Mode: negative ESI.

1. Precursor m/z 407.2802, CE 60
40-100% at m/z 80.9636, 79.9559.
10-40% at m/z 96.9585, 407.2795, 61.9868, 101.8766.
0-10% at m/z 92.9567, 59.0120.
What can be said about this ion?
Ion formula probably C24H39O5-. This scan alone may not settle the call. Some main peaks are unassigned, so the spectrum may be mixed. Retention 4.8 min.

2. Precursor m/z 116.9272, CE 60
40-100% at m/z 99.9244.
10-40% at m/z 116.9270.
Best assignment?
Reads as inorganic or metal-containing ion. This scan alone may not settle the call. Retention 4.8 min.

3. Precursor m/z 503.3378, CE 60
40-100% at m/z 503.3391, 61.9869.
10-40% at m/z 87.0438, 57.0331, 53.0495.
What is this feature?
Ion formula probably C30H47O6-. This scan alone may not settle the call. Retention 4.9 min.

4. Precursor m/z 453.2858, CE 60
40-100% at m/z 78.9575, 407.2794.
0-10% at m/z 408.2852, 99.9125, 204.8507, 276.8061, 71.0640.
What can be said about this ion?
Ion formula probably C25H41O7-. Some main peaks are unassigned, so the spectrum may be mixed. Retention 4.9 min.

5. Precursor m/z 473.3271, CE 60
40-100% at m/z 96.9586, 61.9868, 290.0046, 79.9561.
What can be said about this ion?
Ion formula probably C29H45O5-. Some main peaks are unassigned, so the spectrum may be mixed. Retention 4.9 min.

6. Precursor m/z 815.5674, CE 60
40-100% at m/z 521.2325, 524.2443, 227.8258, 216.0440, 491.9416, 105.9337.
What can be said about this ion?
Ion formula probably C48H79O10-. Another ion of the same compound would help confirm this. Some main peaks are unassigned, so the spectrum may be mixed. Retention 4.9 min.

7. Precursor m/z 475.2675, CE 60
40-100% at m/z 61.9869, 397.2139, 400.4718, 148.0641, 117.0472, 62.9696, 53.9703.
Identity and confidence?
Composition C25H40NaO7-; not identified further. Another ion of the same compound would help confirm this. Some main peaks are unassigned, so the spectrum may be mixed. Retention 4.9 min.

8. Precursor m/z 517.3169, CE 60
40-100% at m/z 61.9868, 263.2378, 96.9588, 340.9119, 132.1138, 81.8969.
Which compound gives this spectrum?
Ion formula probably C30H45O7-. This scan alone may not settle the call. Some main peaks are unassigned, so the spectrum may be mixed. Retention 4.9 min.

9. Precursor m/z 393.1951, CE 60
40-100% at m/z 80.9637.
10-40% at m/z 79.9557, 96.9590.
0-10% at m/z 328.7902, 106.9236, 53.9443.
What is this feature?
Ion formula probably C18H33O7S-. Another ion of the same compound would help confirm this. Some main peaks are unassigned, so the spectrum may be mixed. Retention 5.0 min.

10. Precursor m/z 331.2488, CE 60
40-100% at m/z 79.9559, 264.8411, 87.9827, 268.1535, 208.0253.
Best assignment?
Ion formula probably C18H35O5-. Some main peaks are unassigned, so the spectrum may be mixed. Retention 5.0 min.

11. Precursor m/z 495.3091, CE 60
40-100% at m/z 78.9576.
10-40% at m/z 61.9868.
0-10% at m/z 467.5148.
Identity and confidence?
Ion formula probably C24H48O8P-. Retention 5.0 min.

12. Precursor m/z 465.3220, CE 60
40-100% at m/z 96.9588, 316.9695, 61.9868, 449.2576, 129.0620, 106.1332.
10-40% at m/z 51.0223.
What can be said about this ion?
Ion formula probably C27H45O6-. This scan alone may not settle the call. Some main peaks are unassigned, so the spectrum may be mixed. Retention 5.1 min.

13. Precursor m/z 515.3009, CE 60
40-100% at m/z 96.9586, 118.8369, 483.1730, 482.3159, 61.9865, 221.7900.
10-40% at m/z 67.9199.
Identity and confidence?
Ion formula probably C30H43O7-. This scan alone may not settle the call. Some main peaks are unassigned, so the spectrum may be mixed. Retention 5.3 min.

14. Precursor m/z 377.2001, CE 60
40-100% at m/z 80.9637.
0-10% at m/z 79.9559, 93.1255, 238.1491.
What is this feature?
Ion formula probably C18H33O6S-. This scan alone may not settle the call. Retention 5.3 min.

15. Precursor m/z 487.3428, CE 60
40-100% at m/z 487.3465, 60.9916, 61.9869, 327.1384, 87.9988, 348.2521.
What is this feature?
Ion formula probably C30H47O5-. This scan alone may not settle the call. Some main peaks are unassigned, so the spectrum may be mixed. Retention 5.4 min.

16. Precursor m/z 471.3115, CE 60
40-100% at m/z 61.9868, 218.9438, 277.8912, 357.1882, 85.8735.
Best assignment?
Ion formula probably C29H43O5-. Some main peaks are unassigned, so the spectrum may be mixed. Retention 5.5 min.

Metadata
Organism or sample type: Rattus norvegicus
MS platform: Thermo Q Exactive Orbitrap
Time: 2 weeks
Health: CCl4-induced liver fibrosis
Dose: 0.07875 g/kg body weight
Treatment: Rhododendron molle extract
Material: feces
This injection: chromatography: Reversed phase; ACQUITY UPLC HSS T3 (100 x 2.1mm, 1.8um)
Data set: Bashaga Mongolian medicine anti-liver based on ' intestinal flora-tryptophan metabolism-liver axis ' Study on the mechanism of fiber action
